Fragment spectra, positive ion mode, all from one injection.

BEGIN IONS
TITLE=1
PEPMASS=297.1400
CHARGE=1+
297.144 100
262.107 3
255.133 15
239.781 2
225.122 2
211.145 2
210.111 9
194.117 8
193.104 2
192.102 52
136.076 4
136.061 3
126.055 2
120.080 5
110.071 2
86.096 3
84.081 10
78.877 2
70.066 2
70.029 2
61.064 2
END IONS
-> Fragments with one fitting formula: 120.080 C8H10N+, 86.096 C5H12N+, 84.081 C5H10N+. Commonly read as 84.081 (lysine or pipecolate immonium), though other structures fit. RT 0.5 min.

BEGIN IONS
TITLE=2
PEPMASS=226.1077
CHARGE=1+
226.107 100 C11H16NO4+ precursor
208.097 3 C11H14NO3+ (loss of H2O)
157.061 18
129.837 2
129.066 2
127.039 2 C6H7O3+ (loss of C5H9NO)
126.055 37 C6H8NO2+
101.060 18 C5H9O2+
97.028 3 C5H5O2+
86.096 3 C5H12N+
83.049 4 C5H7O+
82.065 3 C5H8N+
55.055 11 C4H7+
END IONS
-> Best ion formula, uncertain: C11H16NO4+. RT 0.8 min.
Candidates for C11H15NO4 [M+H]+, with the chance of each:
5-(3-hydroxy-2-methyl-4-oxo-1-pyridinyl)pentanoic acid, Cc1c(O)c(=O)ccn1CCCCC(=O)O (35%)
not listed (65%)

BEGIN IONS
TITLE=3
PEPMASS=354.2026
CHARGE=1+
354.203 100 C17H28N3O5+ precursor
309.181 19 C16H25N2O4+ (loss of CH3NO)
304.785 5
291.170 45 C16H23N2O3+ (loss of CH5NO2)
247.738 5
170.092 4 C7H12N3O2+
156.077 4 C6H10N3O2+
110.071 7 C5H8N3+
84.081 18 C5H10N+
70.066 5 C4H8N+
59.977 4
END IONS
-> Best ion formula, uncertain: C17H28N3O5+. RT 0.5 min.

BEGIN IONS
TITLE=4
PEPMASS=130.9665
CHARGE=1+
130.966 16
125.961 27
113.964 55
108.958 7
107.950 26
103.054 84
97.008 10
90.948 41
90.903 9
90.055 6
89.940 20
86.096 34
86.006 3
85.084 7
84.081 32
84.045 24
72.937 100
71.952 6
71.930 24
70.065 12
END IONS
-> Reads as iron adduct ion (FeC2H5NO2+). RT 0.5 min.

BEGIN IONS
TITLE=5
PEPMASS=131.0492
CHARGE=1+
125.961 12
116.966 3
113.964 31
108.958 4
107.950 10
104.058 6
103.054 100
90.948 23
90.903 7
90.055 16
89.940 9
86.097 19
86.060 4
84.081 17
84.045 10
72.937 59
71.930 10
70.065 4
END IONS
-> Neutral losses: CO to 103.054. Fragments with one fitting formula: 103.054 C8H7+, 84.081 C5H10N+. Commonly read as 84.081 (lysine or pipecolate immonium), though other structures fit. RT 0.5 min.

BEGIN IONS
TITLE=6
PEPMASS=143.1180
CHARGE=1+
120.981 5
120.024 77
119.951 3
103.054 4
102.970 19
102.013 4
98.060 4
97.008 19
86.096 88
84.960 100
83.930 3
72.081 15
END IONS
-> Ion C7H15N2O+, likely [M+H]+ of C7H14N2O; structure open. Much of the strong signal is not assigned to this ion. RT 0.6 min.

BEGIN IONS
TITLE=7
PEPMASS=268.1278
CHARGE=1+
268.127 78 C10H19N3NaO4+ precursor
156.077 22 C6H10N3O2+
155.043 100 C4H8N2NaO3+
150.950 5
147.068 5
120.081 5 C8H10N+
110.071 23 C5H8N3+
86.097 7 C5H12N+
84.081 11 C5H10N+
70.066 6 C4H8N+
END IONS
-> Ion C10H19N3NaO4+, likely [M+Na]+ of C10H19N3O4; structure open. Likely class: Carboxylic acids and derivatives. RT 0.6 min.

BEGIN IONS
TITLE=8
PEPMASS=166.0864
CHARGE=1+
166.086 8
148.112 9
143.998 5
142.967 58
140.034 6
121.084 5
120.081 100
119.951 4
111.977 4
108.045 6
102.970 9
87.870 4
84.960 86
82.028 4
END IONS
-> [M+H]+ of C9H11NO2, probably Phenylalanine, NC(Cc1ccccc1)C(=O)O. Much of the strong signal is not assigned to this ion. RT 0.6 min.

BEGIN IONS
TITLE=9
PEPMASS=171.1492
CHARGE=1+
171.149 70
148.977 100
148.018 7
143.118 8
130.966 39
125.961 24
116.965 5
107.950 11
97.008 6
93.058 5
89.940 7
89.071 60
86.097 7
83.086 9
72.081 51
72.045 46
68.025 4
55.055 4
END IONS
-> Best ion formula, uncertain: C9H19N2O+. RT 0.8 min.

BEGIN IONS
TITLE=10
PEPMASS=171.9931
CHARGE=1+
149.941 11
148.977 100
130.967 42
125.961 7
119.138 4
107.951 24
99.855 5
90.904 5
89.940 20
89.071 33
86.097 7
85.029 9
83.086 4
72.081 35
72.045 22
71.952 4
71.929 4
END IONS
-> Likely inorganic or metal-containing ion. RT 0.7 min.

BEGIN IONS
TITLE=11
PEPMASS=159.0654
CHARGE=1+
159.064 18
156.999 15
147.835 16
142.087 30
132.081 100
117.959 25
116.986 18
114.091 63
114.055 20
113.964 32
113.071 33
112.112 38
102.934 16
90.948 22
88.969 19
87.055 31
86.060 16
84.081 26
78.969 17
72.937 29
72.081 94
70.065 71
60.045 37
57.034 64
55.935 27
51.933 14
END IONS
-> Fragments with one fitting formula: 114.055 C5H8NO2+, 113.071 C5H9N2O+, 87.055 C3H7N2O+, 86.060 C4H8NO+, 57.034 C3H5O+. RT 0.5 min.

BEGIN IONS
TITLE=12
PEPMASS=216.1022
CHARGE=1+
216.102 15 C13H14NO2+ precursor
157.026 16
122.069 3
121.065 100 C8H9O+ (loss of C5H5NO)
96.045 26 C5H6NO+
93.070 4
74.097 3
70.065 19 C4H8N+
END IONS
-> Ion C13H14NO2+, likely [M+H]+ of C13H13NO2; structure open. RT 0.7 min.

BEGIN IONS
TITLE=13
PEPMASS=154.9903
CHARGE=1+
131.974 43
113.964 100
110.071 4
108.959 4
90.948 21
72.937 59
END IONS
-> Likely inorganic or metal-containing ion. RT 0.6 min.

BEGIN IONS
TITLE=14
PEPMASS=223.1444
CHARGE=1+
223.144 100 C12H19N2O2+ precursor
195.067 5
186.173 4
178.073 5
165.792 4
123.091 67 C7H11N2+
120.081 25 C8H10N+
101.060 56 C5H9O2+
99.000 4
84.081 18 C5H10N+
83.049 10 C5H7O+
65.066 5
55.055 23 C4H7+
END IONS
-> Best ion formula, uncertain: C12H19N2O2+. RT 0.6 min.

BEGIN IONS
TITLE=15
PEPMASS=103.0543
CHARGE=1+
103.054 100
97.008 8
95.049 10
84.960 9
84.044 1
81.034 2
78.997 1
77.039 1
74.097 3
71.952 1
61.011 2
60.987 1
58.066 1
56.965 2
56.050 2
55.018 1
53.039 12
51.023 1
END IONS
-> The ion is C8H7+. A better scan would help confirm this. RT 0.5 min.

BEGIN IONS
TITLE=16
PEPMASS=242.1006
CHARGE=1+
242.100 100 C9H17NNaO5+ precursor
225.159 2
224.090 11 C9H15NNaO4+ (loss of H2O)
197.129 2
196.145 9
153.053 10 C6H10NaO3+ (loss of C3H7NO2)
129.102 5
129.066 1
112.087 1
112.037 9 C3H7NNaO2+
92.110 1
86.096 11 C5H12N+
84.081 7 C5H10N+
84.044 4 C4H6NO+
83.060 14
82.065 1 C5H8N+
70.065 2 C4H8N+
END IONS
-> [M+Na]+ of C9H17NO5, probably pantothenic acid, CC(C)(CO)C(O)C(=O)NCCC(=O)O. Likely class: Organooxygen compounds. RT 0.5 min.
Candidates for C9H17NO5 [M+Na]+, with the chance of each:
pantothenic acid, CC(C)(CO)C(O)C(=O)NCCC(=O)O (87%)
not listed (13%)

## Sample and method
Organism or sample type: Rattus
Acquired on: Q Exactive
Preparation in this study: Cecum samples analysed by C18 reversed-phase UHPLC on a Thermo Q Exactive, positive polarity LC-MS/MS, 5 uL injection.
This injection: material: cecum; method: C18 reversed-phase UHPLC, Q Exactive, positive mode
Title: SEED - Rat Cecum
